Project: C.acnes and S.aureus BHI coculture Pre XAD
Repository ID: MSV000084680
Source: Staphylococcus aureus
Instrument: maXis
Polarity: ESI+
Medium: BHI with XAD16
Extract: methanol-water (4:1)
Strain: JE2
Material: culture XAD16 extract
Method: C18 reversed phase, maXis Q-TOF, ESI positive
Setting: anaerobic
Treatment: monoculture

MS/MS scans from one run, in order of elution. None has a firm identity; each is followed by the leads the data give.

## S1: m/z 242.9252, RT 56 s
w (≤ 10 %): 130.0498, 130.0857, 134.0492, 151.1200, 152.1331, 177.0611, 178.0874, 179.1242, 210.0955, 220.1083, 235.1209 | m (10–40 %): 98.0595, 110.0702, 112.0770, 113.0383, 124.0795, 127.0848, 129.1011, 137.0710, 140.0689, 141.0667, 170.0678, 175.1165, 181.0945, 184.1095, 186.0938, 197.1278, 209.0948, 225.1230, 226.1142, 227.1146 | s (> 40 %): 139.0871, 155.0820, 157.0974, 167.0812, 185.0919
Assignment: No confident formula. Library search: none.

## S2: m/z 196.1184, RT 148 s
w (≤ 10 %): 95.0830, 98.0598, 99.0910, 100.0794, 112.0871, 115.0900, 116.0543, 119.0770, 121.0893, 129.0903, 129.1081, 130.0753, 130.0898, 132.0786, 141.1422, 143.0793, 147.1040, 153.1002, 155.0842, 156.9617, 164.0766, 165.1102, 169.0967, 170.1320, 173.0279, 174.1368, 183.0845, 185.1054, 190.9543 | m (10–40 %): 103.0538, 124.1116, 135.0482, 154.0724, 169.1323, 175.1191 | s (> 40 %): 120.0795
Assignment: Losses from the precursor: C3H6 to 154.0724. Low-mass fragments fit 124.1116 C8H14N+. No confident formula. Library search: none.

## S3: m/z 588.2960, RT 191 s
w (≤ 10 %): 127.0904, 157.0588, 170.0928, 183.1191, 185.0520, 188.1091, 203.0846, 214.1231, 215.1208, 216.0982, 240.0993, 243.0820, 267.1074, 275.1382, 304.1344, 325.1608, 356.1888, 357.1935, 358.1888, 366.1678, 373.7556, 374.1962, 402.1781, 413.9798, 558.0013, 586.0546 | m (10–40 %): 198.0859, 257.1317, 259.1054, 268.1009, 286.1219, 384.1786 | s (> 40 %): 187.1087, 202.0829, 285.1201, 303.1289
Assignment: Ion C24H42N7O10+, likely [M+H]+ of C24H41N7O10; structure open. Class: Carboxylic acids and derivatives. Confidence 0.90.
Annotated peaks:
170.0928: C7H12N3O2+
198.0859: C6H10N6O2+•
214.1231: C14H16NO+
240.0993: C11H10N7+
243.0820: C6H15N2O8+
275.1382: C15H19N2O3+
356.1888: C10H26N7O7+

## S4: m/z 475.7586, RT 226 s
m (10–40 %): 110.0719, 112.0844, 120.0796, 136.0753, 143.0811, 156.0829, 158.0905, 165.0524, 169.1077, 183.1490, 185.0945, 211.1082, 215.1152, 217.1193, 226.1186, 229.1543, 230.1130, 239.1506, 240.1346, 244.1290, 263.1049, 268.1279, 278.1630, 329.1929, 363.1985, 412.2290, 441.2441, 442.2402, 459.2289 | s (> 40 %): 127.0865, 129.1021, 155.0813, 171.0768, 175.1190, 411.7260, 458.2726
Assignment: Low-mass fragments fit 169.1077 C7H13N4O+, 143.0811 C6H11N2O2+, 129.1021 C6H13N2O+, 127.0865 C6H11N2O+. No confident formula. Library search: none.

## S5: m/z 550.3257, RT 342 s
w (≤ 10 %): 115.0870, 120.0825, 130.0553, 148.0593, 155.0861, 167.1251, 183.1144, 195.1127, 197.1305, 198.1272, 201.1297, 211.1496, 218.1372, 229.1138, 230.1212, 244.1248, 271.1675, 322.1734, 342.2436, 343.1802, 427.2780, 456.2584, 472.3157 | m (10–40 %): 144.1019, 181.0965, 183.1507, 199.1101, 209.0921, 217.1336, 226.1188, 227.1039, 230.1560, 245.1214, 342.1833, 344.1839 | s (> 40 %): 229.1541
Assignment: Low-mass fragments fit 144.1019 C7H14NO2+, 115.0870 C5H11N2O+. No confident formula. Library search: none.

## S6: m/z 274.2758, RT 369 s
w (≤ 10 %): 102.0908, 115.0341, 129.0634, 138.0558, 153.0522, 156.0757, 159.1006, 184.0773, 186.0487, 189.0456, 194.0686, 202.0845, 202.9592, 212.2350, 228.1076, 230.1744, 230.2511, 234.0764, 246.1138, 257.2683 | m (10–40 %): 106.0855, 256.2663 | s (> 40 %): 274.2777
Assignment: Losses from the precursor: H2O to 256.2663. No confident formula. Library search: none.

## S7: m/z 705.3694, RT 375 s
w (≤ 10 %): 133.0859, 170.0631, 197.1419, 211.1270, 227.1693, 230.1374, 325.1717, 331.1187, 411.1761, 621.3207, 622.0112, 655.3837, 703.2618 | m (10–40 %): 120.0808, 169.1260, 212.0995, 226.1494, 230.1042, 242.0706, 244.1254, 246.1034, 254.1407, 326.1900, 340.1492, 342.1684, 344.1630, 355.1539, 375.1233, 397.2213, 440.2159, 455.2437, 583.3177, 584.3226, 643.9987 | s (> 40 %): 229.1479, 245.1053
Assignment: Low-mass fragments fit 133.0859 C6H13O3+, 120.0808 C8H10N+. No confident formula. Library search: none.

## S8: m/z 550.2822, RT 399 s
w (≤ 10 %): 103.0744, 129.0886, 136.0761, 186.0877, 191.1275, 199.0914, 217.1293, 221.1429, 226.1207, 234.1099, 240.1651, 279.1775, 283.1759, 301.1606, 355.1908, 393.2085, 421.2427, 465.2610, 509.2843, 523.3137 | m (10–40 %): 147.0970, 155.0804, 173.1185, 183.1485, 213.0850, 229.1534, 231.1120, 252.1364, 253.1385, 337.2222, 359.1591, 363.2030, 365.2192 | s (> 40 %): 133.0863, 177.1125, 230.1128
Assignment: Low-mass fragments fit 136.0761 C8H10NO+, 133.0863 C6H13O3+. Possible markers: 133.0863 (polyethylene glycol unit). No confident formula. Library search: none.

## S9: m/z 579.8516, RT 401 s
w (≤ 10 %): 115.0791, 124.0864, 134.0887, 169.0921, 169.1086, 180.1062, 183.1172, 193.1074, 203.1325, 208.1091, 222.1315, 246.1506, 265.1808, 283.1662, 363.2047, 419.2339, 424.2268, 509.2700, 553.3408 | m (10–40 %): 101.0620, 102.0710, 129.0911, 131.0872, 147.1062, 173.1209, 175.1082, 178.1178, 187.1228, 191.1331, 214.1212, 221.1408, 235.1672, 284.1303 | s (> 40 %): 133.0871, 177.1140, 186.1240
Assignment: Low-mass fragments fit 129.0911 C7H13O2+, 124.0864 C6H10N3+. No confident formula. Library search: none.

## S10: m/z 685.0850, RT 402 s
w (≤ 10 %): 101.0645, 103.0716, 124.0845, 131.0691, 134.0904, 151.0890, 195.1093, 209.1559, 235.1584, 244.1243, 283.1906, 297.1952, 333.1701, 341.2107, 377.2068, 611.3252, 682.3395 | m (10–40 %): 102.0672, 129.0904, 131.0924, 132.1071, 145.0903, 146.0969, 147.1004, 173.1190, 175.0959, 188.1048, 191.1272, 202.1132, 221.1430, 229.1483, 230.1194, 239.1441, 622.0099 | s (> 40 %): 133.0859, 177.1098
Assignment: Low-mass fragments fit 146.0969 C10H12N+, 133.0859 C6H13O3+. Possible markers: 133.0859 (polyethylene glycol unit). No confident formula. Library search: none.

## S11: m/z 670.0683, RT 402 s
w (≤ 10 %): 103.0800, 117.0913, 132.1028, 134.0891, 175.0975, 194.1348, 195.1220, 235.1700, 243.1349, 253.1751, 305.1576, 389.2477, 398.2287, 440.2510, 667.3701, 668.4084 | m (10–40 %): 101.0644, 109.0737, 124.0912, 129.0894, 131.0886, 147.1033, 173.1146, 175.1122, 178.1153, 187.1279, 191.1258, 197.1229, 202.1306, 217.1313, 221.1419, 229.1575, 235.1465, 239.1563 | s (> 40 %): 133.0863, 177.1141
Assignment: Low-mass fragments fit 133.0863 C6H13O3+, 117.0913 C6H13O2+. Possible markers: 133.0863 (polyethylene glycol unit). No confident formula. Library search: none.

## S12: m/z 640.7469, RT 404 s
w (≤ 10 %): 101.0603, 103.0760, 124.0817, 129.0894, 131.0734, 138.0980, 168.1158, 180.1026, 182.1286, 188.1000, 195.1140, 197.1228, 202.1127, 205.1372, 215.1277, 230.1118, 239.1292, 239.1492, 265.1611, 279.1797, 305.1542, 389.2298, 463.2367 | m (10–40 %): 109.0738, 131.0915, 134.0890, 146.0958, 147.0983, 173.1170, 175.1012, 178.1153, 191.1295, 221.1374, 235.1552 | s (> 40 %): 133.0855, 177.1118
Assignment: Low-mass fragments fit 146.0958 C10H12N+, 103.0760 C5H11O2+, 101.0603 C5H9O2+. No confident formula. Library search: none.

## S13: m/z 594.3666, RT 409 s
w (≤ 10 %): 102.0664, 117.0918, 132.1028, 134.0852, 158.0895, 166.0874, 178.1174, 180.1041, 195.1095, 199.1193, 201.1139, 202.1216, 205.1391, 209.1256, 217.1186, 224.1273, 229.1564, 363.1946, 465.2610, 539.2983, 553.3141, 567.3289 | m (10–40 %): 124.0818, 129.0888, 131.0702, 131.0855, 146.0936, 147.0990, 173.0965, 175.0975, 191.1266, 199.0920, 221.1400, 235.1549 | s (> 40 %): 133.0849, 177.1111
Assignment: Low-mass fragments fit 131.0855 C10H11+, 131.0702 C6H11O3+. No confident formula. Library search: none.

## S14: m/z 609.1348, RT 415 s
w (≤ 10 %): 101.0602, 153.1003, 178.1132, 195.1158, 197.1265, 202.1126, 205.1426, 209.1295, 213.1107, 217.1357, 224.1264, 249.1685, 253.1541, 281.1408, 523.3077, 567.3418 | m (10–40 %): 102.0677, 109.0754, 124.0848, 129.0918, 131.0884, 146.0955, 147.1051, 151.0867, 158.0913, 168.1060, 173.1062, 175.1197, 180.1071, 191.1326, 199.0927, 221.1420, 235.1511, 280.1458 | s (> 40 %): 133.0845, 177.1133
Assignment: Low-mass fragments fit 173.1062 C11H13N2+, 151.0867 C8H11N2O+, 146.0955 C10H12N+, 109.0754 C6H9N2+, 101.0602 C5H9O2+. No confident formula. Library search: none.

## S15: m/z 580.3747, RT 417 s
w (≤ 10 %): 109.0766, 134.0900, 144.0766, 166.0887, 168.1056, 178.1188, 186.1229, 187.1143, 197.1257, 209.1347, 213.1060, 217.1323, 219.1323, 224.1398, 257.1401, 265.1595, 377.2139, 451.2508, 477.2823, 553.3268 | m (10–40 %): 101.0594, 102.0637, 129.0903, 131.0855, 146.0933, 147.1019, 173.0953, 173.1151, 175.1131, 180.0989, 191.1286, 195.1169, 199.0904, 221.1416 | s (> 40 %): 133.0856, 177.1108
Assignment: Low-mass fragments fit 147.1019 C7H15O3+, 144.0766 C5H10N3O2+, 131.0855 C10H11+, 109.0766 C6H9N2+. No confident formula. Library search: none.
